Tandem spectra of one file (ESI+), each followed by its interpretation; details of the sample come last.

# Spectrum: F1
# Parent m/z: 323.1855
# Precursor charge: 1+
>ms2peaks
mz 81.0701 intens 14 [C6H9+],
mz 87.0442 intens 14 [C4H7O2+],
mz 89.0599 intens 10,
mz 95.0857 intens 16 [C7H11+],
mz 107.0856 intens 11 [C8H11+],
mz 109.1013 intens 19 [C8H13+],
mz 115.0391 intens 100 [C5H7O3+],
mz 119.0855 intens 11 [C9H11+],
mz 121.1013 intens 13 [C9H13+],
mz 123.1169 intens 16 [C9H15+],
mz 209.1538 intens 27 [C13H21O2+],
mz 249.1485 intens 22 [C15H21O3+],
mz 291.1598 intens 19 [C17H23O4+],
mz 305.2477 intens 11
//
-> Likely formula C18H26O5 ([M+H]+, ion C18H27O5+). Elutes at 10.4 min.

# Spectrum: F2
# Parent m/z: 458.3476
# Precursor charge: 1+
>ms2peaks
mz 85.1014 intens 21 [C6H13+],
mz 89.0598 intens 85,
mz 93.0700 intens 9 [C7H9+],
mz 121.0649 intens 80 [C8H9O+],
mz 133.0860 intens 65,
mz 147.0806 intens 12 [C10H11O+],
mz 165.0912 intens 55 [C10H13O2+],
mz 177.1124 intens 9,
mz 209.1173 intens 23 [C12H17O3+],
mz 227.1280 intens 6 [C12H19O4+],
mz 247.2058 intens 21 [C17H27O+],
mz 291.2320 intens 20,
mz 315.1805 intens 100 [C16H27O6+],
mz 441.3214 intens 24 [C25H45O6+]
//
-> Tentatively CCCCCCCCCc1ccc(OCCOCCOCCOCCOCCO)cc1 or a related isomer (C25H44O6, [M+NH4]+). Likely class: Benzene and substituted derivatives. Elutes at 10.6 min.
Structure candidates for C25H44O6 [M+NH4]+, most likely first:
CCCCCCC(C)(C)c1ccc(OCCOCCOCCOCCOCCO)cc1: 0.28
CCCCCCCCCc1ccc(OCCOCCOCCOCCOCCO)cc1: 0.14
none of these: 0.58

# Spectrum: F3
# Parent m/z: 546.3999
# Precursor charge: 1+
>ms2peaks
mz 85.0286 intens 21 [C4H5O2+],
mz 87.0442 intens 18 [C4H7O2+],
mz 89.0598 intens 100,
mz 121.0648 intens 49 [C8H9O+],
mz 133.0860 intens 65,
mz 135.0806 intens 19 [C9H11O+],
mz 149.0963 intens 28 [C10H13O+],
mz 165.0912 intens 26 [C10H13O2+],
mz 177.1122 intens 17,
mz 221.1177 intens 23 [C13H17O3+],
mz 291.2321 intens 28 [C19H31O2+],
mz 325.1440 intens 22,
mz 511.3060 intens 34,
mz 529.3755 intens 17 [C29H53O8+]
//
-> Tentatively CCCCCCCCCc1ccc(OCCOCCOCCOCCOCCOCCOCCO)cc1 or a related isomer (C29H52O8, [M+NH4]+). Elutes at 10.6 min.
Structure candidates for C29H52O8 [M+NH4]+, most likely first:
CCCCCCCCCc1ccc(OCCOCCOCCOCCOCCOCCOCCO)cc1: 0.23
CCCCCCC(C)(C)c1ccc(OCCOCCOCCOCCOCCOCCOCCO)cc1: 0.11
CCCCCCCCCc1ccccc1OCCOCCOCCOCCOCCOCCOCCO: 0.05
CCC(C)CCC(CC)c1ccc(OCCOCCOCCOCCOCCOCCOCCO)cc1: 0.04
none of these: 0.57

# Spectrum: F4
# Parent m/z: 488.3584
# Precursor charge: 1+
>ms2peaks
mz 87.0443 intens 9 [C4H7O2+],
mz 89.0599 intens 100,
mz 93.0701 intens 7 [C7H9+],
mz 121.0649 intens 61 [C8H9O+],
mz 133.0861 intens 73,
mz 147.0806 intens 17 [C10H11O+],
mz 165.0913 intens 49 [C10H13O2+],
mz 177.1125 intens 20,
mz 209.1174 intens 19 [C12H17O3+],
mz 225.1487 intens 7 [C13H21O3+],
mz 233.1903 intens 30 [C16H25O+ (*CCOc1ccc(C(C)(C)CC(C)(C)C)cc1)],
mz 277.2166 intens 46,
mz 359.2069 intens 80 [C18H31O7+ (*c1ccc(OCCOCCOCCOCCOCCOCCO)cc1)],
mz 471.3323 intens 47 [C26H47O7+]
//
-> Likely CC(C)(C)CC(C)(C)c1ccc(OCCOCCOCCOCCOCCOCCO)cc1 (C26H46O7, [M+NH4]+). Likely class: Benzene and substituted derivatives. Elutes at 10.3 min.
Structure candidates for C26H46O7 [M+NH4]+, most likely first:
CC(C)(C)CC(C)(C)c1ccc(OCCOCCOCCOCCOCCOCCO)cc1: 0.77
none of these: 0.23

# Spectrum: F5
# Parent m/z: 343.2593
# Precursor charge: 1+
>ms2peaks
mz 81.0701 intens 23 [C6H9+],
mz 95.0857 intens 44 [C7H11+],
mz 105.0336 intens 77 [C7H5O+],
mz 107.0856 intens 26 [C8H11+],
mz 109.1012 intens 23 [C8H13+],
mz 119.0856 intens 40 [C9H11+],
mz 133.1014 intens 24 [C10H13+],
mz 163.0755 intens 98 [C10H11O2+],
mz 168.1024 intens 35 [C9H14NO2+],
mz 196.0970 intens 100,
mz 214.1077 intens 68 [C10H16NO4+],
mz 240.2318 intens 25 [C15H30NO+],
mz 311.1273 intens 24,
mz 311.1639 intens 47
//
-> Ion formula probably C18H35N2O4+. Elutes at 10.5 min.

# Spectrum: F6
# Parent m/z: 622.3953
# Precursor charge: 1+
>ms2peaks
mz 153.0547 intens 3,
mz 181.0496 intens 10 [C9H9O4+],
mz 191.1068 intens 5 [C12H15O2+],
mz 209.1173 intens 32 [C12H17O3+],
mz 219.1018 intens 4 [C13H15O3+],
mz 237.1123 intens 100 [C13H17O4+],
mz 265.1799 intens 4 [C16H25O3+],
mz 293.1749 intens 58 [C17H25O4+],
mz 311.1854 intens 4 [C17H27O5+]
//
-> Ion formula probably C34H56NO9+. Elutes at 10.5 min.

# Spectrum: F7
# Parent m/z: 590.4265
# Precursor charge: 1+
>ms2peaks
mz 85.1014 intens 16 [C6H13+],
mz 89.0598 intens 100,
mz 121.0649 intens 35 [C8H9O+],
mz 133.0860 intens 69,
mz 147.0807 intens 16 [C10H11O+],
mz 149.0963 intens 33 [C10H13O+],
mz 165.0914 intens 19 [C10H13O2+],
mz 177.1125 intens 16,
mz 209.1174 intens 14 [C12H17O3+],
mz 247.2059 intens 21 [C17H27O+],
mz 291.2319 intens 37 [C19H31O2+],
mz 331.1547 intens 14,
mz 527.3008 intens 46,
mz 573.4005 intens 17 [C31H57O9+]
//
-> Tentatively CCCCCCCCCc1ccc(OCCOCCOCCOCCOCCOCCOCCOCCO)cc1 or a related isomer (C31H56O9, [M+NH4]+). Likely class: Phenol ethers. Elutes at 10.6 min.
Structure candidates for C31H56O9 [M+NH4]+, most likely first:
CCCCCCCCCc1ccc(OCCOCCOCCOCCOCCOCCOCCOCCO)cc1: 0.30
CCCCCCC(C)(C)c1ccc(OCCOCCOCCOCCOCCOCCOCCOCCO)cc1: 0.20
none of these: 0.50

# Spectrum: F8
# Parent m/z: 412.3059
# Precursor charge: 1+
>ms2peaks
mz 181.0496 intens 3,
mz 209.1174 intens 54 [C12H17O3+],
mz 237.1124 intens 96,
mz 255.1229 intens 33 [C13H19O5+],
mz 293.1749 intens 27,
mz 311.1856 intens 100 [C17H27O5+],
mz 311.2901 intens 2
//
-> Likely formula C23H38O5 ([M+NH4]+, ion C23H42NO5+). Elutes at 10.6 min.

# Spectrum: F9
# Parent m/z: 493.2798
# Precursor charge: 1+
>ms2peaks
mz 105.0701 intens 25 [C8H9+],
mz 133.1013 intens 96 [C10H13+],
mz 147.1170 intens 100 [C11H15+],
mz 151.1120 intens 73 [C10H15O+],
mz 175.1119 intens 34 [C12H15O+],
mz 207.1380 intens 49 [C13H19O2+],
mz 225.1487 intens 78 [C13H21O3+],
mz 327.1952 intens 20 [C21H27O3+],
mz 337.1801 intens 20,
mz 351.1962 intens 21,
mz 369.2065 intens 32,
mz 401.2335 intens 35 [C24H33O5+],
mz 443.2430 intens 27 [C26H35O6+],
mz 475.2700 intens 51 [C27H39O7+]
//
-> Likely formula C27H40O8 ([M+H]+, ion C27H41O8+). Elutes at 10.7 min.

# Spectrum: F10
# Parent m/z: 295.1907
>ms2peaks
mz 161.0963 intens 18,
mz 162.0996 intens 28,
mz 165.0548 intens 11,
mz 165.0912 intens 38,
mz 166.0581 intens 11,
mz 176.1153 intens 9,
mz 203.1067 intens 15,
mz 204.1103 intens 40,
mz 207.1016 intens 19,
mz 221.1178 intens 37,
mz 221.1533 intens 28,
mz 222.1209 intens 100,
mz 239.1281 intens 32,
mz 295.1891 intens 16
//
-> Likely formula C17H26O4 ([M+H]+, ion C17H27O4+). Elutes at 10.3 min.

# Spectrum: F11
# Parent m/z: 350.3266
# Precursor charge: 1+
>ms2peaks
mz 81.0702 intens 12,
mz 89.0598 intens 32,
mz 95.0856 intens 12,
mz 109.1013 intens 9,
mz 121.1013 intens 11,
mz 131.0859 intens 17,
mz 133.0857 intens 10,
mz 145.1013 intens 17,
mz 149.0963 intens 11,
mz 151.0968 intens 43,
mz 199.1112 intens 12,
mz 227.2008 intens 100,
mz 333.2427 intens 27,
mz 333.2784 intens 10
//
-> Likely formula C19H40O4 ([M+NH4]+, ion C19H44NO4+). Elutes at 10.6 min.

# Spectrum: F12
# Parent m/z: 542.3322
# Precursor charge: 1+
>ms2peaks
mz 105.0698 intens 22 [C8H9+],
mz 109.0649 intens 22 [C7H9O+],
mz 111.0804 intens 22 [C7H11O+],
mz 123.0805 intens 20 [C8H11O+],
mz 131.0858 intens 34 [C10H11+],
mz 133.1014 intens 37 [C10H13+],
mz 147.1167 intens 25 [C11H15+],
mz 149.0963 intens 45 [C10H13O+],
mz 151.1118 intens 33 [C10H15O+],
mz 167.1069 intens 51 [C10H15O2+],
mz 191.1071 intens 29 [C12H15O2+],
mz 223.1330 intens 59 [C13H19O3+],
mz 225.1485 intens 35 [C13H21O3+],
mz 241.1436 intens 100 [C13H21O4+]
//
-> Ion formula probably C28H48NO9+. Elutes at 10.4 min.

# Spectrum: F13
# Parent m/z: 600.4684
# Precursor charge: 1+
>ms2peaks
mz 87.0442 intens 6 [C4H7O2+],
mz 89.0598 intens 100 [C4H9O2+],
mz 131.0705 intens 2,
mz 133.0861 intens 74 [C6H13O3+],
mz 177.1123 intens 19 [C8H17O4+],
mz 221.1383 intens 4 [C10H21O5+],
mz 327.2015 intens 2,
mz 371.2280 intens 3,
mz 415.2542 intens 25 [C18H39O10+],
mz 600.4677 intens 3 [C30H66NO10+ precursor]
//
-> [M+NH4]+ of C30H62O10; probably Polidocanol, CCCCCCCCCCCCOCCOCCOCCOCCOCCOCCOCCOCCOCCO or a near isomer. Likely class: Organooxygen compounds. Elutes at 10.5 min.
Structure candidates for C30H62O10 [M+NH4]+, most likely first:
Polidocanol, CCCCCCCCCCCCOCCOCCOCCOCCOCCOCCOCCOCCOCCO: 0.86
none of these: 0.14

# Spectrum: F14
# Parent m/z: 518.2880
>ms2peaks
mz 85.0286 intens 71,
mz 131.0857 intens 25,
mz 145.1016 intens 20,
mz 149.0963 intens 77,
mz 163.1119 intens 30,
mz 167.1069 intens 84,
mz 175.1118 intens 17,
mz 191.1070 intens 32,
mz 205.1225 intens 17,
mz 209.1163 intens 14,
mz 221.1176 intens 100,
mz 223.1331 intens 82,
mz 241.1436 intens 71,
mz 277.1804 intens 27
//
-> Low-mass fragments fit 167.1069 C10H15O2+, 163.1119 C11H15O+, 149.0963 C10H13O+, 145.1016 C11H13+, 131.0857 C10H11+, 85.0286 C4H5O2+. Tentative formulas, best first: C25H45NO8P+ (score 0.45, explains 97%). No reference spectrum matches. Elutes at 10.7 min.

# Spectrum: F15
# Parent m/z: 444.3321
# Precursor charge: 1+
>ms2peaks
mz 89.0599 intens 67,
mz 93.0700 intens 7 [C7H9+],
mz 121.0649 intens 64 [C8H9O+],
mz 133.0861 intens 51,
mz 147.0806 intens 11 [C10H11O+],
mz 165.0913 intens 46 [C10H13O2+],
mz 177.1125 intens 8,
mz 209.1174 intens 18 [C12H17O3+],
mz 227.1279 intens 5 [C12H19O4+],
mz 233.1903 intens 16 [C16H25O+ (*CCOc1ccc(C(C)(C)CC(C)(C)C)cc1)],
mz 271.1543 intens 3,
mz 277.2166 intens 19,
mz 315.1807 intens 100 [C16H27O6+ (*c1ccc(OCCOCCOCCOCCOCCO)cc1)],
mz 427.3059 intens 28 [C24H43O6+]
//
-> Likely CC(C)(C)CC(C)(C)c1ccc(OCCOCCOCCOCCOCCO)cc1 (C24H42O6, [M+NH4]+). Likely class: Benzene and substituted derivatives. Elutes at 10.3 min.
Structure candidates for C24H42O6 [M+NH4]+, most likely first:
CC(C)(C)CC(C)(C)c1ccc(OCCOCCOCCOCCOCCO)cc1: 0.76
none of these: 0.24

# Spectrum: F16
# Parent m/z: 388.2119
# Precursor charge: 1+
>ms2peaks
mz 81.0700 intens 17 [C6H9+],
mz 91.0544 intens 28 [C7H7+],
mz 95.0858 intens 20 [C7H11+],
mz 105.0337 intens 30 [C7H5O+],
mz 107.0857 intens 26 [C8H11+],
mz 109.1014 intens 25 [C8H13+],
mz 121.1014 intens 21 [C9H13+],
mz 129.0548 intens 17 [C6H9O3+],
mz 133.1014 intens 18 [C10H13+],
mz 149.0961 intens 16 [C10H13O+],
mz 163.0756 intens 100 [C10H11O2+],
mz 191.1071 intens 18 [C12H15O2+],
mz 223.1329 intens 35 [C13H19O3+],
mz 311.1666 intens 21
//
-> Ion formula probably C22H30NO5+. Elutes at 10.4 min.

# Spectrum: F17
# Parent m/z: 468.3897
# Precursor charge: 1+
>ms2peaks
mz 85.1014 intens 4,
mz 89.0598 intens 100,
mz 133.0860 intens 67,
mz 177.1123 intens 19,
mz 195.1228 intens 5 [C8H19O5+],
mz 239.1490 intens 4 [C10H23O6+],
mz 283.1754 intens 69 [C12H27O7+]
//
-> Likely formula C24H50O7 ([M+NH4]+, ion C24H54NO7+). Likely class: Organooxygen compounds. Elutes at 10.5 min.
Structure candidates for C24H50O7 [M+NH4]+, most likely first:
Hexaethylene glycol monododecyl ether, CCCCCCCCCCCCOCCOCCOCCOCCOCCOCCO: 0.35
CCCCCCCCCCC(C)OCCOCCOCCOCCOCCOCCO (in silico): 0.05
none of these: 0.60

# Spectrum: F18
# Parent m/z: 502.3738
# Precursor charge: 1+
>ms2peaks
mz 85.1014 intens 19 [C6H13+],
mz 89.0598 intens 100,
mz 121.0649 intens 64 [C8H9O+],
mz 133.0860 intens 71,
mz 135.0804 intens 11 [C9H11O+],
mz 147.0805 intens 18 [C10H11O+],
mz 149.0963 intens 17 [C10H13O+],
mz 165.0913 intens 45 [C10H13O2+],
mz 177.1125 intens 17,
mz 209.1175 intens 17 [C12H17O3+],
mz 247.2058 intens 23 [C17H27O+],
mz 291.2322 intens 42,
mz 359.2069 intens 48 [C18H31O7+],
mz 485.3477 intens 31 [C27H49O7+]
//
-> Tentatively CCCCCCCCCc1ccc(OCCOCCOCCOCCOCCOCCO)cc1 or a related isomer (C27H48O7, [M+NH4]+). Likely class: Benzene and substituted derivatives. Elutes at 10.6 min.
Structure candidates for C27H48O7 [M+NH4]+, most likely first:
CCCCCCC(C)(C)c1ccc(OCCOCCOCCOCCOCCOCCO)cc1: 0.21
CCCCCCCCCc1ccc(OCCOCCOCCOCCOCCOCCO)cc1: 0.14
none of these: 0.65

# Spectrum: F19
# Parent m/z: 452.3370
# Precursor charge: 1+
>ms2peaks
mz 81.0702 intens 30 [C6H9+],
mz 95.0855 intens 30 [C7H11+],
mz 107.0857 intens 25 [C8H11+],
mz 109.1012 intens 28 [C8H13+],
mz 133.1014 intens 73 [C10H13+],
mz 147.1171 intens 56 [C11H15+],
mz 151.1119 intens 70 [C10H15O+],
mz 169.0862 intens 55 [C9H13O3+],
mz 207.1383 intens 40 [C13H19O2+],
mz 220.1100 intens 67 [C13H16O3+•],
mz 225.1485 intens 99 [C13H21O3+],
mz 241.2161 intens 27 [C15H29O2+],
mz 252.1360 intens 95 [C14H20O4+•],
mz 375.0592 intens 100
//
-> Ion formula probably C26H46NO5+. The call may need more than this one scan. Elutes at 10.6 min.
Structure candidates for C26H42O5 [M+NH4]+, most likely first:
CC(=O)OC1CC2C(CCC3CC(O)CCC32C)C2CCC(C(C)CCC(=O)O)C12C: 0.08
CC(=O)OC1CC2CC(O)CCC2(C)C2CCC3(C)C(C(C)CCC(=O)O)CCC3C12: 0.08
CC(=O)OC1CCC2(C)C(C1)CC(O)C1C2CCC2(C)C(C(C)CCC(=O)O)CCC12: 0.03
CC(=O)OC1CCC2(C)C(CCC3C2CC(O)C2(C)C(C(C)CCC(=O)O)CCC32)C1: 0.03
none of these: 0.78

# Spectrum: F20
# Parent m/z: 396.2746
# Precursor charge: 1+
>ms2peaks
mz 81.0701 intens 11 [C6H9+],
mz 95.0856 intens 11 [C7H11+],
mz 107.0858 intens 9 [C8H11+],
mz 109.1015 intens 19 [C8H13+],
mz 133.1013 intens 10 [C10H13+],
mz 147.1171 intens 8 [C11H15+],
mz 149.0235 intens 10 [C8H5O3+],
mz 151.1120 intens 10 [C10H15O+],
mz 186.1492 intens 15 [C10H20NO2+],
mz 193.1223 intens 12 [C12H17O2+],
mz 207.1023 intens 14 [C12H15O3+],
mz 249.1127 intens 100,
mz 267.1230 intens 44 [C14H19O5+],
mz 355.2030 intens 11
//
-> Likely formula C22H34O5 ([M+NH4]+, ion C22H38NO5+). Elutes at 10.7 min.

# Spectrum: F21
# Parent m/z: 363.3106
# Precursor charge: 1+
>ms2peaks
mz 83.0858 intens 3,
mz 85.1014 intens 16 [C6H13+],
mz 89.0599 intens 100,
mz 107.0704 intens 4 [C4H11O3+],
mz 133.0861 intens 35,
mz 151.0965 intens 5 [C6H15O4+],
mz 177.1131 intens 5,
mz 195.1231 intens 22 [C8H19O5+],
mz 207.1173 intens 6,
mz 221.1327 intens 8,
mz 236.1562 intens 3,
mz 249.1275 intens 6,
mz 348.0551 intens 11,
mz 363.3106 intens 6 [C20H43O5+ precursor]
//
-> Tentatively 3,6,9,12-Tetraoxatetracosan-1-ol, CCCCCCCCCCCCOCCOCCOCCOCCO or a related isomer (C20H42O5, [M+H]+). Likely class: Organooxygen compounds. Elutes at 10.8 min.
Structure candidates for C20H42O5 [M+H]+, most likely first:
3,6,9,12-Tetraoxatetracosan-1-ol, CCCCCCCCCCCCOCCOCCOCCOCCO: 0.29
2-[2-[2-[2-(3-methylundecoxy)ethoxy]ethoxy]ethoxy]ethanol, CCCCCCCCC(C)CCOCCOCCOCCOCCO: 0.03
none of these: 0.68

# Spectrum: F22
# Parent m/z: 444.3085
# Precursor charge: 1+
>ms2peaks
mz 83.0858 intens 20 [C6H11+],
mz 89.0599 intens 7 [C4H9O2+],
mz 98.9843 intens 8 [H4O4P+],
mz 101.0963 intens 22 [C6H13O+],
mz 121.0649 intens 7 [C8H9O+],
mz 125.0000 intens 3,
mz 133.0862 intens 6 [C6H13O3+],
mz 143.0106 intens 11 [C2H8O5P+],
mz 165.0914 intens 5 [C10H13O2+],
mz 199.0732 intens 100 [C6H16O5P+],
mz 243.0992 intens 3,
mz 299.1621 intens 79 [C12H28O6P+],
mz 315.1805 intens 11,
mz 399.2511 intens 47 [C18H40O7P+]
//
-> Likely formula C20H43O7P ([M+NH4]+, ion C20H47NO7P+). Elutes at 10.4 min.
Structure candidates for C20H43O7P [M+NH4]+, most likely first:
CCCCCCOCCOP(=O)(OCCOCCCC)OCCOCCCC (in silico): 0.10
none of these: 0.90

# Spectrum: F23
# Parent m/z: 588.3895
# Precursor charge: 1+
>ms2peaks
mz 85.0287 intens 49 [C4H5O2+],
mz 131.0856 intens 36 [C10H11+],
mz 145.1010 intens 19 [C11H13+],
mz 149.0965 intens 20 [C10H13O+],
mz 175.1118 intens 13 [C12H15O+],
mz 181.1231 intens 10 [C11H17O2+],
mz 191.1069 intens 11 [C12H15O2+],
mz 205.1226 intens 21 [C13H17O2+],
mz 221.1176 intens 100 [C13H17O3+],
mz 223.1328 intens 65 [C13H19O3+],
mz 277.1800 intens 16 [C17H25O3+],
mz 313.9482 intens 10,
mz 441.2274 intens 46,
mz 459.2372 intens 30 [C26H35O7+]
//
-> Ion formula probably C34H54NO7+. Elutes at 10.8 min.

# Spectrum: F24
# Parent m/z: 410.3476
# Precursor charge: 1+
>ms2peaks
mz 83.0857 intens 2,
mz 85.1014 intens 19 [C6H13+],
mz 89.0598 intens 100,
mz 97.1013 intens 3,
mz 99.1170 intens 3,
mz 133.0860 intens 58,
mz 149.0234 intens 3,
mz 151.0966 intens 5 [C6H15O4+],
mz 177.1124 intens 11,
mz 195.1230 intens 5 [C8H19O5+],
mz 239.1492 intens 30 [C10H23O6+],
mz 243.2323 intens 5,
mz 287.2582 intens 2,
mz 393.3213 intens 32 [C21H45O6+]
//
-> Tentatively 2-[2-[2-[2-(2-undecoxyethoxy)ethoxy]ethoxy]ethoxy]ethanol, CCCCCCCCCCCOCCOCCOCCOCCOCCO or a related isomer (C21H44O6, [M+NH4]+). Likely class: Organooxygen compounds. Elutes at 10.5 min.
Structure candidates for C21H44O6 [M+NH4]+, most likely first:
2-[2-[2-[2-(2-undecoxyethoxy)ethoxy]ethoxy]ethoxy]ethanol, CCCCCCCCCCCOCCOCCOCCOCCOCCO: 0.66
CC(C)CCCCCCCCOCCOCCOCCOCCOCCO: 0.05
none of these: 0.29

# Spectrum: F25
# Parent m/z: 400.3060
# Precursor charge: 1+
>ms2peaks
mz 89.0598 intens 39,
mz 93.0699 intens 7 [C7H9+],
mz 121.0648 intens 60 [C8H9O+],
mz 133.0859 intens 21,
mz 147.0805 intens 6 [C10H11O+],
mz 165.0911 intens 39 [C10H13O2+],
mz 177.1124 intens 5,
mz 183.1016 intens 4,
mz 209.1173 intens 11 [C12H17O3+],
mz 227.1278 intens 2,
mz 233.1901 intens 5,
mz 271.1541 intens 100 [C14H23O5+ (*c1ccc(OCCOCCOCCOCCO)cc1)],
mz 277.2163 intens 5,
mz 383.2793 intens 10 [C22H39O5+]
//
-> Likely Triton X-45(n=4), CC(C)(C)CC(C)(C)c1ccc(OCCOCCOCCOCCO)cc1 (C22H38O5, [M+NH4]+). Likely class: Benzene and substituted derivatives. Elutes at 10.3 min.
Structure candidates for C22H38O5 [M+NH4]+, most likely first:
Triton X-45(n=4), CC(C)(C)CC(C)(C)c1ccc(OCCOCCOCCOCCO)cc1: 0.79
none of these: 0.21

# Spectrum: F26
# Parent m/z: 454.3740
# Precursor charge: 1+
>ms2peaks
mz 85.1014 intens 19 [C6H13+],
mz 87.0443 intens 3,
mz 89.0598 intens 100 [C4H9O2+],
mz 97.1013 intens 4,
mz 107.0856 intens 3,
mz 133.0860 intens 57 [C6H13O3+],
mz 151.1121 intens 4 [C10H15O+],
mz 177.1123 intens 17 [C8H17O4+],
mz 195.1223 intens 3,
mz 239.1481 intens 4,
mz 243.2324 intens 7 [C15H31O2+],
mz 283.1753 intens 21 [C12H27O7+],
mz 287.2586 intens 3,
mz 437.3480 intens 21 [C23H49O7+]
//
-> Tentatively CCCCCCCCCCCOCCOCCOCCOCCOCCOCCO or a related isomer (C23H48O7, [M+NH4]+). Likely class: Organooxygen compounds. Elutes at 10.5 min.
Structure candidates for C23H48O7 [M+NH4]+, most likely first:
CCCCCCCCCCCOCCOCCOCCOCCOCCOCCO: 0.66
none of these: 0.34

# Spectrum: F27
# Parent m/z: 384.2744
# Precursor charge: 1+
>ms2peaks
mz 111.0807 intens 5 [C7H11O+],
mz 149.0963 intens 23 [C10H13O+],
mz 163.1119 intens 17 [C11H15O+],
mz 177.0911 intens 12 [C11H13O2+],
mz 181.1224 intens 5 [C11H17O2+],
mz 191.1068 intens 20 [C12H15O2+],
mz 219.1018 intens 26,
mz 223.1331 intens 37 [C13H19O3+],
mz 251.1281 intens 100,
mz 279.1959 intens 9 [C17H27O3+],
mz 283.1542 intens 70 [C15H23O5+],
mz 307.1931 intens 6,
mz 339.2170 intens 44 [C19H31O5+],
mz 343.1316 intens 13
//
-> Likely formula C21H34O5 ([M+NH4]+, ion C21H38NO5+). This scan alone may not settle the call. Elutes at 10.5 min.

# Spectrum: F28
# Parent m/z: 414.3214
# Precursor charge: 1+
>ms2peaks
mz 85.1014 intens 17 [C6H13+],
mz 89.0598 intens 44,
mz 93.0700 intens 7 [C7H9+],
mz 121.0649 intens 61 [C8H9O+],
mz 133.0861 intens 25,
mz 147.0805 intens 6 [C10H11O+],
mz 165.0912 intens 43 [C10H13O2+],
mz 177.1124 intens 6,
mz 209.1174 intens 13 [C12H17O3+],
mz 247.2057 intens 5,
mz 271.1543 intens 100 [C14H23O5+],
mz 291.2324 intens 7,
mz 313.1916 intens 6,
mz 397.2955 intens 13 [C23H41O5+]
//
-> Likely formula C23H40O5 ([M+NH4]+, ion C23H44NO5+). Elutes at 10.6 min.
Structure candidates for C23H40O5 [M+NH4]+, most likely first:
CCCCCCC(C)(C)c1ccc(OCCOCCOCCOCCO)cc1: 0.30
none of these: 0.70

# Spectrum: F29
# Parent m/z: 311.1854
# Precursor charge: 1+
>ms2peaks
mz 111.0441 intens 4 [C6H7O2+],
mz 153.0547 intens 8 [C8H9O3+],
mz 181.0496 intens 4 [C9H9O4+],
mz 181.1223 intens 3,
mz 191.1067 intens 4 [C12H15O2+],
mz 209.1173 intens 100 [C12H17O3+],
mz 237.1123 intens 87 [C13H17O4+],
mz 255.1228 intens 17 [C13H19O5+],
mz 293.1748 intens 8 [C17H25O4+],
mz 311.1857 intens 7 [C17H27O5+ precursor]
//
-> Ion formula probably C17H27O5+. Elutes at 10.6 min.

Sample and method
Source given for the study: Ocean Environmental Samples
Acquired on: Q Exactive
Run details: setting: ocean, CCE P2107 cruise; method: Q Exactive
Study: 220420 CCEP2107JA EnvMetabOrbi
MassIVE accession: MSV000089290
